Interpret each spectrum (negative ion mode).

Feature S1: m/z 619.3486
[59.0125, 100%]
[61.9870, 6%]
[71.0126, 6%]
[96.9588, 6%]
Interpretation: Ion formula C34H51O10-; adduct and structure open. Collision energy 27.5.

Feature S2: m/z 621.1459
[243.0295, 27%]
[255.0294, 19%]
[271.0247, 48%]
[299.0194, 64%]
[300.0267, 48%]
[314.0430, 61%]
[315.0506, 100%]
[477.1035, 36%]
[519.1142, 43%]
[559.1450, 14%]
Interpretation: [M-H]- of C28H30O16; a weak lead is COc1cc(-c2oc3cc(O)cc(O)c3c(=O)c2OC2OC(COC(=O)CC(C)(O)CC(=O)O)C(O)C(O)C2O)ccc1O or something close to it. (p = 0.52). Collision energy 27.5.
Peak assignments: m/z 243.0295 C13H7O5-; m/z 314.0430 C16H10O7-•; m/z 315.0506 C16H11O7-; m/z 477.1035 C22H21O12- (C6H8O4 lost); m/z 519.1142 C24H23O13- (C4H6O3 lost); m/z 559.1450 C27H27O13- (CH2O3 lost)

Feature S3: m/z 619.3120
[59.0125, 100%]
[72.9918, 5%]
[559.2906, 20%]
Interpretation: Ion formula C33H47O11-; adduct and structure open. Collision energy 27.5.

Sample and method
Species named by the depositors: Citrus trifoliata
Acquired on: Q Exactive
Project: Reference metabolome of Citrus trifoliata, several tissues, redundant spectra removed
